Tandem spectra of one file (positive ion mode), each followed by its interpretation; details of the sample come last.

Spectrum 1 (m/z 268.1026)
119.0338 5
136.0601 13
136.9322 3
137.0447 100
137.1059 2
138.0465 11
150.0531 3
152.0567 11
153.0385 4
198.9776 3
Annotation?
Losses from the precursor: C5H8O4 to 136.0601. [M+H]+ of C10H13N5O4; best candidate, uncertain: Adenosine, Nc1ncnc2c1ncn2C1OC(CO)C(O)C1O. Class: Purine nucleosides. RT 0.4 min.
Candidates for C10H13N5O4 [M+H]+, with the chance of each: Adenosine, Nc1ncnc2c1ncn2C1OC(CO)C(O)C1O (0.63); 2'-Deoxyguanosine, N=c1nc(O)c2ncn(C3CC(O)C(CO)O3)c2[nH]1 (0.03); something else (0.34)

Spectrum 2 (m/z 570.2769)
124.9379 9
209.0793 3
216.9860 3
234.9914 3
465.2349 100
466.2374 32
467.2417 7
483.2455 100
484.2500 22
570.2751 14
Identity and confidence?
Tentative formulas, best first: C26H46NNaO9P+, score 0.13. RT 6.9 min.

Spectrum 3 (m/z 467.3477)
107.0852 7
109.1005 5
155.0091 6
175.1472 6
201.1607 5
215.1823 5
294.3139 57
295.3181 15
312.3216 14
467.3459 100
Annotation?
No annotation. RT 7.2 min.

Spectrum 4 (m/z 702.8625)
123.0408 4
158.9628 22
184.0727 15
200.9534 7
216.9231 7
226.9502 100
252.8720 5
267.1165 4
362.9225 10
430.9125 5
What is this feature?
Reads as salt cluster ion (C10O10F15Na6+). RT 9.6 min.

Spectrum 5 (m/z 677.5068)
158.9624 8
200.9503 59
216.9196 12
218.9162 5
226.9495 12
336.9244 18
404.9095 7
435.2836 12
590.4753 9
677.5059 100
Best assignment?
Reads as inorganic or metal-containing ion. RT 10.2 min.

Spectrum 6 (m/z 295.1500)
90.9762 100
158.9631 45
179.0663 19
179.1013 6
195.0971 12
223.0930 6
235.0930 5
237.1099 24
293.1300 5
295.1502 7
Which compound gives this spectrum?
Ion formula probably C14H24NaO5+. Some main peaks are unassigned, so the spectrum may be mixed. RT 10.5 min.

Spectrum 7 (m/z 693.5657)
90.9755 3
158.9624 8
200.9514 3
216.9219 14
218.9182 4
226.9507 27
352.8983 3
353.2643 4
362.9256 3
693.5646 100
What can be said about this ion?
Reads as inorganic or metal-containing ion. RT 11.2 min.

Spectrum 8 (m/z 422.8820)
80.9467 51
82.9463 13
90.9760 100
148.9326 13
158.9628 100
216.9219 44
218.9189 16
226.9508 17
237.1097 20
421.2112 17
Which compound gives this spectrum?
Reads as inorganic or metal-containing ion. RT 12.0 min.

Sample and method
Sample origin: Mus musculus
Acquired on: maXis
Preparation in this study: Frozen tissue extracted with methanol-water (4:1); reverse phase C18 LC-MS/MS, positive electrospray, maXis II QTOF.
Sample: method: C18 reverse phase, ESI positive, maXis II; treatment: gavage of labeled Leu-CA; medium: protein restricted; latitude and longitude as deposited: 32.88 N, 117.23 W; material: colon; sex: male; extract: methanol-water (4:1)
Data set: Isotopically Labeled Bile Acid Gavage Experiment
Tags: bile acids, stable isotope labeling
